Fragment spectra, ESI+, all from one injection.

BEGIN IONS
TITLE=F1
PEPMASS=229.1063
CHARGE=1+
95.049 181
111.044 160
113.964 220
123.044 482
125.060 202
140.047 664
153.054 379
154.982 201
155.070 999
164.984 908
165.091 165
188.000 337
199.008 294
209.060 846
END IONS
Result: Ion C11H17O5+, likely [M+H]+ of C11H16O5; structure open. Observed at 3.7 min.

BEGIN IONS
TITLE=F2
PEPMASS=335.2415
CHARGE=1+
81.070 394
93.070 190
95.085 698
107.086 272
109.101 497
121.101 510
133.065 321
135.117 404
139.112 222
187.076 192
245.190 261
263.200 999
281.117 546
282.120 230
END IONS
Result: Ion formula probably C17H35O6+. Observed at 3.8 min.
Peaks: 263.200: C17H27O2+ loss of H8O4; 245.190: C17H25O+ loss of H10O5; 139.112: C9H15O+; 135.117: C10H15+; 133.065: C9H9O+; 121.101: C9H13+; 109.101: C8H13+; 107.086: C8H11+; 95.085: C7H11+; 93.070: C7H9+; 81.070: C6H9+
Possible structures for C17H34O6 [M+H]+ (probability): 9,10,12,13-tetrahydroxyheptadecanoic acid, CCCCC(O)C(O)CC(O)C(O)CCCCCCCC(=O)O 11%; other 89%

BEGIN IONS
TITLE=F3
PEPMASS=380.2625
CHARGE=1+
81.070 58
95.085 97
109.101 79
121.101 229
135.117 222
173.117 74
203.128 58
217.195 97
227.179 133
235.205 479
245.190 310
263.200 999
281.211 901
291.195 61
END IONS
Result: Ion formula probably C18H38NO7+. Observed at 4.2 min.
Peaks: 291.195: C18H27O3+ loss of H11NO4; 281.211: C17H29O3+ loss of CH9NO4; 263.200: C17H27O2+; 245.190: C17H25O+; 235.205: C16H27O+; 217.195: C16H25+; 203.128: C10H19O4+; 173.117: C9H17O3+; 135.117: C10H15+; 121.101: C9H13+; 109.101: C8H13+; 95.085: C7H11+; 81.070: C6H9+

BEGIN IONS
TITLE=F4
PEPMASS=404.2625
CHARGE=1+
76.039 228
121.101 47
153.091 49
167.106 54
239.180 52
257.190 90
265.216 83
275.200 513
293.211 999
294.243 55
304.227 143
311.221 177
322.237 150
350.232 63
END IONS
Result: Ion C20H38NO7+, likely [M+H]+ of C20H37NO7; structure open. Observed at 4.3 min.
Peaks: 350.232: C20H32NO4+ loss of 3 H2O; 322.237: C19H32NO3+ loss of CH6O4; 311.221: C18H31O4+ loss of C2H7NO3; 304.227: C19H30NO2+; 294.243: C18H32NO2+; 293.211: C18H29O3+; 275.200: C18H27O2+; 265.216: C17H29O2+; 257.190: C18H25O+; 239.180: C18H23+; 167.106: C10H15O2+; 153.091: C9H13O2+; 121.101: C9H13+; 76.039: C2H6NO2+
Possible structures for C20H37NO7 [M+H]+ (probability): O=C(O)CCCCCCCC(O)C(O)CCCCCCCC(=O)NCC(=O)O (in silico) 19%; other 81%

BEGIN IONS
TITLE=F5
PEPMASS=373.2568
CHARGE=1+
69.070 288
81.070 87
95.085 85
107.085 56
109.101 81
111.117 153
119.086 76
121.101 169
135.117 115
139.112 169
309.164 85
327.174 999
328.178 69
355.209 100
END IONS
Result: Composition C20H37O6+; not identified further. A better scan would help confirm this. Observed at 3.9 min.

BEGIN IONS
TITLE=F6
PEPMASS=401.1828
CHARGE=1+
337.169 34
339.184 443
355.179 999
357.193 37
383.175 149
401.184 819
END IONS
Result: Precursor loses H2O to 383.175, CH2O2 to 355.179. Formula candidates: C16H35O7P2+ (89% of fragment height). Observed at 4.2 min.

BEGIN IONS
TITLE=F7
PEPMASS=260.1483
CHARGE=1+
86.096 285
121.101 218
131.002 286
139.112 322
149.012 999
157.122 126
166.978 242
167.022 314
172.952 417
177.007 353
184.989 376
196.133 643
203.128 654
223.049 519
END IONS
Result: Ion formula probably C12H22NO5+. Some main peaks are unassigned, so the spectrum may be mixed. Observed at 3.7 min.

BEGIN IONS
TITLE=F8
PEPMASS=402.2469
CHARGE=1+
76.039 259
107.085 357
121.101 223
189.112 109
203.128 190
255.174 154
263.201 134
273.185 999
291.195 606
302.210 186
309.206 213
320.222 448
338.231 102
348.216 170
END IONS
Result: Ion C20H36NO7+, likely [M+H]+ of C20H35NO7; structure open. Class: Carboxylic acids and derivatives. Observed at 4.4 min.
Peaks: 348.216: C20H30NO4+ loss of 3 H2O; 338.231: C19H32NO4+ loss of CH2O2 + H2O; 320.222: C19H30NO3+ loss of CH6O4; 309.206: C18H29O4+ loss of C2H7NO3; 302.210: C19H28NO2+; 291.195: C18H27O3+; 273.185: C18H25O2+; 255.174: C18H23O+; 203.128: C10H19O4+; 189.112: C9H17O4+; 121.101: C9H13+; 107.085: C8H11+; 76.039: C2H6NO2+
Possible structures for C20H35NO7 [M+H]+ (probability): CCC(O)C=CC1OC(C(O)CCCCCCCC(=O)NCC(=O)O)CC1O (in silico) 8%; CCC(O)C=CC(O)C1CC(O)C(CCCCCCCC(=O)NCC(=O)O)O1 (in silico) 3%; other 89%

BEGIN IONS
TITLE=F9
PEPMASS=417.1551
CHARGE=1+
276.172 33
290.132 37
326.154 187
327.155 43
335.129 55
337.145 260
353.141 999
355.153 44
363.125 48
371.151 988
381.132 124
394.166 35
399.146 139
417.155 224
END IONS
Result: Precursor loses H2O to 399.146, CH2O2 to 371.151, CH2O2 + H2O to 353.141. Formula candidates: C20H22FN4O5+ (74% of fragment height). Top candidate: [M+H]+ of C20H21FN4O5. Assuming C20H22FN4O5+: assigned ions: 399.146 C20H20FN4O4+, 371.151 C19H20FN4O3+, 363.125 C20H16FN4O2+, 353.141 C19H18FN4O2+. Observed at 4.2 min.

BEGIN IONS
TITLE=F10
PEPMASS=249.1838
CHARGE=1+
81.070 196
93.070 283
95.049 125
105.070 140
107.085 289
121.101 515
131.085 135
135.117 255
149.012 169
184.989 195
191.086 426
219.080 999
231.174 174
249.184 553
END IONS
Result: Composition C16H25O2+; not identified further. Observed at 4.0 min.
Peaks: 249.184: C16H25O2+ (precursor); 231.174: C16H23O+ loss of H2O; 135.117: C10H15+; 131.085: C10H11+; 121.101: C9H13+; 107.085: C8H11+; 105.070: C8H9+; 95.049: C6H7O+; 93.070: C7H9+; 81.070: C6H9+

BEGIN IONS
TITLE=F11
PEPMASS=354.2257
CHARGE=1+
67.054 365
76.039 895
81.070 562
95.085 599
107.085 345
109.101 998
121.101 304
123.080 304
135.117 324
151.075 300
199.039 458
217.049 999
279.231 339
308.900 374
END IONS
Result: Ion formula probably C19H32NO5+. Observed at 4.3 min.
Peaks: 151.075: C9H11O2+; 135.117: C10H15+; 123.080: C8H11O+; 121.101: C9H13+; 109.101: C8H13+; 107.085: C8H11+; 95.085: C7H11+; 81.070: C6H9+; 76.039: C2H6NO2+; 67.054: C5H7+

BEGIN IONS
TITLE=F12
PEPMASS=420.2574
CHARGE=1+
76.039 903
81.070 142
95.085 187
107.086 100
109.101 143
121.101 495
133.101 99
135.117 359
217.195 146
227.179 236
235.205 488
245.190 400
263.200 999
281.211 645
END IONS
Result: Ion formula probably C20H38NO8+. Observed at 3.8 min.
Peaks: 281.211: C17H29O3+; 263.200: C17H27O2+; 245.190: C17H25O+; 235.205: C16H27O+; 227.179: C17H23+; 217.195: C16H25+; 135.117: C10H15+; 133.101: C10H13+; 121.101: C9H13+; 109.101: C8H13+; 107.086: C8H11+; 95.085: C7H11+; 81.070: C6H9+; 76.039: C2H6NO2+

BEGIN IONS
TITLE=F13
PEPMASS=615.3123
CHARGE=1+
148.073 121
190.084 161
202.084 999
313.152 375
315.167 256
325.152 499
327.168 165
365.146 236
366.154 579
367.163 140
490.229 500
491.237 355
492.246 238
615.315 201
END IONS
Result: [M+Na]+ of C33H44N4O6; best candidate, uncertain: Urobilinogen, CCC1=C(C)C(Cc2[nH]c(Cc3[nH]c(CC4NC(=O)C(C)=C4CC)c(C)c3CCC(=O)O)c(CCC(=O)O)c2C)NC1=O. Class: Tetrapyrroles and derivatives. Observed at 4.1 min.
Peaks: 615.315: C33H44N4NaO6+ (precursor); 492.246: C26H35N3NaO5+; 491.237: C26H34N3NaO5+•; 490.229: C26H33N3NaO5+; 367.163: C19H24N2NaO4+; 327.168: C17H24N2NaO3+; 325.152: C17H22N2NaO3+; 315.167: C16H24N2NaO3+; 313.152: C16H22N2NaO3+; 202.084: C10H13NNaO2+; 190.084: C9H13NNaO2+; 148.073: C7H11NNaO+
Possible structures for C33H44N4O6 [M+Na]+ (probability): Urobilinogen, CCC1=C(C)C(Cc2[nH]c(Cc3[nH]c(CC4NC(=O)C(C)=C4CC)c(C)c3CCC(=O)O)c(CCC(=O)O)c2C)NC1=O 63%; CCC1=C(C)C(Cc2[nH]c(Cc3[nH]c(CC4NC(=O)C(CC)=C4C)c(C)c3CCC(=O)O)c(CCC(=O)O)c2C)NC1=O 4%; other 33%

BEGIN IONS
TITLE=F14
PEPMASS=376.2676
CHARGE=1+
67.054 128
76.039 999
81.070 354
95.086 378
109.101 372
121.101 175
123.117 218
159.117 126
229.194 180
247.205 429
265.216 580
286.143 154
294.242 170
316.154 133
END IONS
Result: Formula candidates: C19H38NO6+ (84% of fragment height). Assuming C19H38NO6+: fragment formulas: 294.242 C18H32NO2+, 265.216 C17H29O2+, 247.205 C17H27O+, 229.194 C17H25+, 159.117 C12H15+, 123.117 C9H15+, 121.101 C9H13+, 109.101 C8H13+, 95.086 C7H11+, 81.070 C6H9+, 67.054 C5H7+. Observed at 4.1 min.

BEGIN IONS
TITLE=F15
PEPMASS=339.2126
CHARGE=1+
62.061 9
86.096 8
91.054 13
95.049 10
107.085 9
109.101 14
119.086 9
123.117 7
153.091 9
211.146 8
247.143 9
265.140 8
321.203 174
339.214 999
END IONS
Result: Precursor loses H2O to 321.203. By mass alone: 109.101 C8H13+, 107.085 C8H11+, 95.049 C6H7O+, 91.054 C7H7+. Formula candidates: C17H32NaO5+ (64% of fragment height). Observed at 4.2 min.

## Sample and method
Organism or sample type: Varecia variegata
Acquired on: Q Exactive
Preparation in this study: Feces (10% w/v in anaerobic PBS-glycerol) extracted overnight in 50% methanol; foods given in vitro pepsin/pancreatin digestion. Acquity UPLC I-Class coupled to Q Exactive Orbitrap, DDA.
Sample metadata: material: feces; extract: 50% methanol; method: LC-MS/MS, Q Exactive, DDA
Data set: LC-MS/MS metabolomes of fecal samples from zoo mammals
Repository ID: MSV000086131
